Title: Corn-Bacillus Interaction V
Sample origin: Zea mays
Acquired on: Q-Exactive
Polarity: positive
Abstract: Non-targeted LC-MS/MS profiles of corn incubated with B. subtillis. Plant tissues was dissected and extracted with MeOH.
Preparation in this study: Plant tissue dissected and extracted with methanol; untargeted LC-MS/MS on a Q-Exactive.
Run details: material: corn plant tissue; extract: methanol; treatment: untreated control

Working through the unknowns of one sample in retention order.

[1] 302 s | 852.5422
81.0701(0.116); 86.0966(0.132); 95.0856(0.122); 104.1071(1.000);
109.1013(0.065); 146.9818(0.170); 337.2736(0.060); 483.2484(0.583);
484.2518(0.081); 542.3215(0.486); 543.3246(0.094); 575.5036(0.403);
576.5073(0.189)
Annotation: Best ion formula, uncertain: C46H78NO13+. A better scan would help confirm this.
Assigned peaks: 81.0701 C6H9+; 86.0966 C5H12N+; 95.0856 C7H11+; 104.1071 C5H14NO+; 109.1013 C8H13+; 337.2736 C21H37O3+; 483.2484 C24H37NO9+•; 542.3215 C32H46O7+•; 575.5036 C37H67O4+

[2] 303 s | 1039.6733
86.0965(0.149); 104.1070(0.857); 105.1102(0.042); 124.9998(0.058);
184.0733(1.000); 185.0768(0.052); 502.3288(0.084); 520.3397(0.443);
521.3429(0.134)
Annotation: Best ion formula, uncertain: C52H101N2O14P2+.
Assigned peaks: 86.0965 C5H12N+; 104.1070 C5H14NO+; 124.9998 C2H6O4P+; 184.0733 C5H15NO4P+

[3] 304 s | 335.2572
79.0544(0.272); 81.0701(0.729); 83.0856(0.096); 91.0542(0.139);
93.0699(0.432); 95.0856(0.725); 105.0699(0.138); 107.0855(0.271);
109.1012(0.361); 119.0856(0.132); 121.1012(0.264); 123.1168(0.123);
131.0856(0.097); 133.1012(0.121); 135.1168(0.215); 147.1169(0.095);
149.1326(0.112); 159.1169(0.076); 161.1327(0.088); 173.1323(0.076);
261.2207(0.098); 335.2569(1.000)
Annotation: Best ion formula, uncertain: C19H36NaO3+. Another ion of the same compound would help confirm this.
Assigned peaks: 79.0544 C6H7+; 81.0701 C6H9+; 83.0856 C6H11+; 91.0542 C7H7+; 93.0699 C7H9+; 95.0856 C7H11+; 105.0699 C8H9+; 107.0855 C8H11+; 109.1012 C8H13+; 119.0856 C9H11+; 121.1012 C9H13+; 123.1168 C9H15+; 131.0856 C10H11+; 133.1012 C10H13+; 135.1168 C10H15+; 147.1169 C11H15+; 149.1326 C11H17+; 159.1169 C12H15+; 161.1327 C12H17+; 173.1323 C13H17+; 335.2569 precursor

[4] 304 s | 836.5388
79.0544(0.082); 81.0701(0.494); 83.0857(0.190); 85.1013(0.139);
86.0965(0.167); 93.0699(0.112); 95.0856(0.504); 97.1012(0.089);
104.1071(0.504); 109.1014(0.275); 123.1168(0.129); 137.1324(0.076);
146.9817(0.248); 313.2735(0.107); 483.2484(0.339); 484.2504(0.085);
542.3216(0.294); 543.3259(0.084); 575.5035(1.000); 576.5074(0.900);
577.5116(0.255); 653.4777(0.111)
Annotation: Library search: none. No formula scored well. By mass alone: 137.1324 C10H17+, 123.1168 C9H15+, 109.1014 C8H13+, 104.1071 C5H14NO+, 97.1012 C7H13+, 95.0856 C7H11+, 93.0699 C7H9+, 86.0965 C5H12N+, 85.1013 C6H13+, 83.0857 C6H11+, 81.0701 C6H9+, 79.0544 C6H7+.

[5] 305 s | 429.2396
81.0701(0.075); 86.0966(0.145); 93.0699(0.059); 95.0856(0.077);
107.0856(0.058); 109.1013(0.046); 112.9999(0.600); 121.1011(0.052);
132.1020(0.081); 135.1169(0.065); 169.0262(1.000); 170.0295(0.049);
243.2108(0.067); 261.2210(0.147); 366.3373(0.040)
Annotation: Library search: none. No formula scored well. By mass alone: 135.1169 C10H15+, 121.1011 C9H13+, 107.0856 C8H11+, 95.0856 C7H11+, 93.0699 C7H9+, 86.0966 C5H12N+, 81.0701 C6H9+.

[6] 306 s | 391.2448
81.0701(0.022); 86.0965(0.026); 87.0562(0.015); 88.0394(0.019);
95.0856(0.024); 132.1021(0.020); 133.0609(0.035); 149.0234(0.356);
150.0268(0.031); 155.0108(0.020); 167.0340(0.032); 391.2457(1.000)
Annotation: Best ion formula, uncertain: C21H36NaO5+.
Assigned peaks: 81.0701 C6H9+; 95.0856 C7H11+; 149.0234 C8H5O3+; 167.0340 C8H7O4+; 391.2457 precursor

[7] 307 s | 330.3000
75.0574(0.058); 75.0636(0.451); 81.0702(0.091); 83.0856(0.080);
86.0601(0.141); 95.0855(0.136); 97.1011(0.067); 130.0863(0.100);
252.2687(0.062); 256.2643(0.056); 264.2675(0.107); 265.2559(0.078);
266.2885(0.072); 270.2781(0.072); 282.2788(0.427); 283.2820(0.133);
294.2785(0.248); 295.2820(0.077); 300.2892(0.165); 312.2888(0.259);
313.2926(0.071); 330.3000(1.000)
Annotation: The ion is C19H40NO3+.
Assigned peaks: 81.0702 C6H9+; 83.0856 C6H11+; 86.0601 C4H8NO+; 95.0855 C7H11+; 97.1011 C7H13+; 130.0863 C6H12NO2+; 252.2687 C17H34N+ (loss of C2H6O3); 256.2643 C16H34NO+ (loss of C3H6O2); 264.2675 C18H34N+ (loss of CH6O3); 270.2781 C17H36NO+ (loss of C2H4O2); 282.2788 C18H36NO+ (loss of CH4O2); 294.2785 C19H36NO+ (loss of 2 H2O); 300.2892 C18H38NO2+ (loss of CH2O); 312.2888 C19H38NO2+ (loss of H2O); 330.3000 precursor

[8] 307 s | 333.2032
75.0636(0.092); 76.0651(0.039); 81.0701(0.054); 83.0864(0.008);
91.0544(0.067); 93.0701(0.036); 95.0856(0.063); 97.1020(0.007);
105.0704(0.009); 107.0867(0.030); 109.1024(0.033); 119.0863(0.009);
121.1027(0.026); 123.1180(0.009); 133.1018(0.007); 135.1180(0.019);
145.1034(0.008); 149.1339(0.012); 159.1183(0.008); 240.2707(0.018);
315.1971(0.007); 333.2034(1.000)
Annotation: The ion is C18H30NaO4+.
Assigned peaks: 81.0701 C6H9+; 83.0864 C6H11+; 91.0544 C7H7+; 93.0701 C7H9+; 95.0856 C7H11+; 97.1020 C7H13+; 105.0704 C8H9+; 107.0867 C8H11+; 109.1024 C8H13+; 119.0863 C9H11+; 123.1180 C9H15+; 133.1018 C10H13+; 135.1180 C10H15+; 333.2034 precursor

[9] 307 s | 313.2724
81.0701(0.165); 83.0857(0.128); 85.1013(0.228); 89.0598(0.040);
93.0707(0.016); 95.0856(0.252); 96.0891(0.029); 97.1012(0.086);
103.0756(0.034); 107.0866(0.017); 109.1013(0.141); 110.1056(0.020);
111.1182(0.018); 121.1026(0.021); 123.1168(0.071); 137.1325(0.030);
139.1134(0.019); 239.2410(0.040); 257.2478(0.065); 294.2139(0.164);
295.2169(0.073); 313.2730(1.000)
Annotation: A weak lead: MG 16:0, C19H38O4, [M+H-H2O]+.
Assigned peaks: 81.0701 C6H9+; 83.0857 C6H11+; 85.1013 C6H13+; 93.0707 C7H9+; 95.0856 C7H11+; 97.1012 C7H13+; 103.0756 C5H11O2+; 107.0866 C8H11+; 109.1013 C8H13+; 123.1168 C9H15+; 137.1325 C10H17+; 257.2478 C16H33O2+ (loss of C3H4O); 313.2730 precursor

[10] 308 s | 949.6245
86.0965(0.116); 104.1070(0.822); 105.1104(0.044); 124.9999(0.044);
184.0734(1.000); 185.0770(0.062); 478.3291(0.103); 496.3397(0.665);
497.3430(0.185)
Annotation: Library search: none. No formula scored well. By mass alone: 104.1070 C5H14NO+, 86.0965 C5H12N+.

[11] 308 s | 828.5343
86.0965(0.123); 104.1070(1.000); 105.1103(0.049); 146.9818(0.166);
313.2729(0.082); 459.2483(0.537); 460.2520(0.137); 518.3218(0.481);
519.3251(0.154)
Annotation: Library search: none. No formula scored well. By mass alone: 104.1070 C5H14NO+, 86.0965 C5H12N+.

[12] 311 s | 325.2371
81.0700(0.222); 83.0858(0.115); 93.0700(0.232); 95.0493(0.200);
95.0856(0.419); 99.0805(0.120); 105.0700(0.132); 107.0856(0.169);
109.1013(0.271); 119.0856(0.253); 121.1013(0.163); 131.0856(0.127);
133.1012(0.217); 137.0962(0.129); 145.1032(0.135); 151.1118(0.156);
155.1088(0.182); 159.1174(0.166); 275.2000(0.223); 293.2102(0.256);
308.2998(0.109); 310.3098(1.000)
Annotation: The ion is C19H33O4+.
Assigned peaks: 81.0700 C6H9+; 83.0858 C6H11+; 93.0700 C7H9+; 95.0493 C6H7O+; 95.0856 C7H11+; 99.0805 C6H11O+; 105.0700 C8H9+; 107.0856 C8H11+; 109.1013 C8H13+; 119.0856 C9H11+; 121.1013 C9H13+; 131.0856 C10H11+; 133.1012 C10H13+; 137.0962 C9H13O+; 151.1118 C10H15O+; 159.1174 C12H15+; 275.2000 C18H27O2+ (loss of CH6O2); 293.2102 C18H29O3+ (loss of CH4O)

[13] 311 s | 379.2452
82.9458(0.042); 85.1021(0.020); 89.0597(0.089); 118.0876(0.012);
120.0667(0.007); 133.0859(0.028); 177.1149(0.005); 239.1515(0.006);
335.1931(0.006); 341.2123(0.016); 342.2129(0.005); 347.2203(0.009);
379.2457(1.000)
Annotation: Ion C20H36NaO5+, likely [M+Na]+ of C20H36O5; structure open. A better scan would help confirm this.
Assigned peaks: 85.1021 C6H13+; 347.2203 C19H32NaO4+ (loss of CH4O); 379.2457 precursor

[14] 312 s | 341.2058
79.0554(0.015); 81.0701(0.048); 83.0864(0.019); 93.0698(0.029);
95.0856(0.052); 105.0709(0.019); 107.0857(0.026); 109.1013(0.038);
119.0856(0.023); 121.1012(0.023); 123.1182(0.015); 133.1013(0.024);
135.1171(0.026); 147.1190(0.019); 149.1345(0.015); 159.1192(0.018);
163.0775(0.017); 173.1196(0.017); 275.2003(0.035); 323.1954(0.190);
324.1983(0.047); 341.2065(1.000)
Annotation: Ion C20H30NaO3+, likely [M+Na]+ of C20H30O3; structure open.
Assigned peaks: 79.0554 C6H7+; 81.0701 C6H9+; 83.0864 C6H11+; 93.0698 C7H9+; 95.0856 C7H11+; 105.0709 C8H9+; 107.0857 C8H11+; 109.1013 C8H13+; 119.0856 C9H11+; 121.1012 C9H13+; 133.1013 C10H13+; 135.1171 C10H15+; 275.2003 C18H27O2+ (loss of C2H3NaO); 341.2065 precursor

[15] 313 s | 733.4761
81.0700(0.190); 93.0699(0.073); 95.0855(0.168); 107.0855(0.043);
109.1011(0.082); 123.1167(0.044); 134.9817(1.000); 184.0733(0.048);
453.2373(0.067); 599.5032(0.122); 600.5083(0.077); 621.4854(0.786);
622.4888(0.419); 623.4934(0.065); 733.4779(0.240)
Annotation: Tentatively CCCCCC=CCC=CCCCCCCCC(=O)OCC(COP(=O)(O)OC)OC(=O)CCCCCCCC=CCC=CCCCCC or a related isomer (C40H71O8P, [M+Na]+).
Assigned peaks: 81.0700 C6H9+; 93.0699 C7H9+; 95.0855 C7H11+; 107.0855 C8H11+; 109.1011 C8H13+; 123.1167 C9H15+; 134.9817 CH5NaO4P+; 733.4779 precursor
Candidates for C40H71O8P [M+Na]+, with the chance of each: 0.61 CCCCCC=CCC=CCCCCCCCC(=O)OCC(COP(=O)(O)OC)OC(=O)CCCCCCCC=CCC=CCCCCC; 0.04 CCC=CCC=CCC=CCCCCCCCCCC(=O)OC(COC(=O)CCCCCCCC=CCCCCCC)COP(=O)(O)OC; 0.35 none of these

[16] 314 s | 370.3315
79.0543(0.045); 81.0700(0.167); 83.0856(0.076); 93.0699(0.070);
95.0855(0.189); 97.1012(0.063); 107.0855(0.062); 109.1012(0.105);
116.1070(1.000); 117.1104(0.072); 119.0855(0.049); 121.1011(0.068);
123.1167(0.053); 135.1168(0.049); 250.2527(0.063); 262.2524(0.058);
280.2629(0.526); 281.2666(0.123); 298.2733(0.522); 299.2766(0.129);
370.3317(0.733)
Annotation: A weak lead: Cer 22:1;O2, C22H43NO3, [M+H]+.
Assigned peaks: 79.0543 C6H7+; 81.0700 C6H9+; 83.0856 C6H11+; 93.0699 C7H9+; 95.0855 C7H11+; 97.1012 C7H13+; 107.0855 C8H11+; 109.1012 C8H13+; 116.1070 C6H14NO+; 119.0855 C9H11+; 121.1011 C9H13+; 123.1167 C9H15+; 135.1168 C10H15+; 250.2527 C17H32N+; 280.2629 C18H34NO+ (loss of C4H10O2); 298.2733 C18H36NO2+ (loss of C4H8O); 370.3317 precursor

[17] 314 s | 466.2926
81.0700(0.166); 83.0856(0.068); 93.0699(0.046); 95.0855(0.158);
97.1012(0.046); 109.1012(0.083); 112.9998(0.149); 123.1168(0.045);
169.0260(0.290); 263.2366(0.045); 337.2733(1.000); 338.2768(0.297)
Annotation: Tentatively CCCCCC=CCC=CCCCCCCCC(=O)OCC(O)COP(=O)(O)OC or a related isomer (C22H41O7P, [M+NH4]+). Likely class: Glycerophospholipids.
Assigned peaks: 81.0700 C6H9+; 83.0856 C6H11+; 93.0699 C7H9+; 95.0855 C7H11+; 97.1012 C7H13+; 109.1012 C8H13+; 112.9998 CH6O4P+; 123.1168 C9H15+; 169.0260 C4H10O5P+; 263.2366 C18H31O+; 337.2733 C21H37O3+
Candidates for C22H41O7P [M+NH4]+, with the chance of each: 0.52 CCCCCC=CCC=CCCCCCCCC(=O)OCC(O)COP(=O)(O)OC; 0.04 CCCCCC=CCC=CCCCCCCCC(=O)OC(CO)COP(=O)(O)OC (in silico); 0.44 none of these

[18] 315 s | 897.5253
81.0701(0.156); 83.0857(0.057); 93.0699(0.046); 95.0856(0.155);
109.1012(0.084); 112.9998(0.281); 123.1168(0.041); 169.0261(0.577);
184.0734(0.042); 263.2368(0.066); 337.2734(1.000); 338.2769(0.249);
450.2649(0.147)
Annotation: Ion C44H83O14P2+, likely [2M+H]+ of C22H41O7P; structure open. Another ion of the same compound would help confirm this.
Assigned peaks: 81.0701 C6H9+; 83.0857 C6H11+; 93.0699 C7H9+; 95.0856 C7H11+; 109.1012 C8H13+; 112.9998 CH6O4P+; 123.1168 C9H15+; 169.0261 C4H10O5P+; 263.2368 C18H31O+; 337.2734 C21H37O3+

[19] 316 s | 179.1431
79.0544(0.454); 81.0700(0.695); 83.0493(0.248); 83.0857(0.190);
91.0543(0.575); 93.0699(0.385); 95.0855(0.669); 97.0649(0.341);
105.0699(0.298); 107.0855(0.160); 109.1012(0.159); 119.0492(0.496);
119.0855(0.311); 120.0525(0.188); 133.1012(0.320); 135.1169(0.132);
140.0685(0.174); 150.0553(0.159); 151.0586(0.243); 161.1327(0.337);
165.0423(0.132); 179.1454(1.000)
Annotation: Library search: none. Tentative formulas, best first: C12H19O+ (75% of fragment height). Assuming C12H19O+: assigned ions: 161.1327 C12H17+, 135.1169 C10H15+, 133.1012 C10H13+, 119.0855 C9H11+, 109.1012 C8H13+, 107.0855 C8H11+, 105.0699 C8H9+, 97.0649 C6H9O+, 95.0855 C7H11+, 93.0699 C7H9+, 91.0543 C7H7+, 83.0857 C6H11+, 83.0493 C5H7O+, 81.0700 C6H9+, 79.0544 C6H7+. Mass differences fit H2O to 161.1327, C2H6O to 133.1012.

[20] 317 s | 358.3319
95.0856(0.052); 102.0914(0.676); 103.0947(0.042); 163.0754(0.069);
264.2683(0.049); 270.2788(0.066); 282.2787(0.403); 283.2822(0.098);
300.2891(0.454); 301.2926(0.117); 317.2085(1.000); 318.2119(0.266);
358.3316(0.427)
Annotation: Ion C21H44NO3+, likely [M+H]+ of C21H43NO3; structure open.
Assigned peaks: 95.0856 C7H11+; 102.0914 C5H12NO+; 264.2683 C18H34N+ (loss of C3H10O3); 270.2788 C17H36NO+ (loss of C4H8O2); 282.2787 C18H36NO+ (loss of C3H8O2); 300.2891 C18H38NO2+ (loss of C3H6O); 358.3316 precursor

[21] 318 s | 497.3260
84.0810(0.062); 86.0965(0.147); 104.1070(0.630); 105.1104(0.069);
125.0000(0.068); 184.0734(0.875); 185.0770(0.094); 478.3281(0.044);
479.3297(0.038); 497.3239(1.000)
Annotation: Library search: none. No formula scored well. By mass alone: 104.1070 C5H14NO+, 86.0965 C5H12N+, 84.0810 C5H10N+.

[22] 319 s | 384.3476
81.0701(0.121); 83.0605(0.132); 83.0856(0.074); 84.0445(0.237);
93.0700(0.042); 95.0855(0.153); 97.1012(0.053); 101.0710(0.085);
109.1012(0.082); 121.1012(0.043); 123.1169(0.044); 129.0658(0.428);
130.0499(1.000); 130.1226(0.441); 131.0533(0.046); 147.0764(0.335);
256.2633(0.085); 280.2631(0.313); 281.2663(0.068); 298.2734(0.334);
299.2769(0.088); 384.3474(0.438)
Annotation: Best ion formula, uncertain: C23H46NO3+. A better scan would help confirm this.
Assigned peaks: 81.0701 C6H9+; 83.0856 C6H11+; 84.0445 C4H6NO+; 93.0700 C7H9+; 95.0855 C7H11+; 97.1012 C7H13+; 109.1012 C8H13+; 121.1012 C9H13+; 123.1169 C9H15+; 130.0499 C5H8NO3+; 130.1226 C7H16NO+; 256.2633 C16H34NO+; 280.2631 C18H34NO+; 298.2734 C18H36NO2+ (loss of C5H10O); 384.3474 precursor
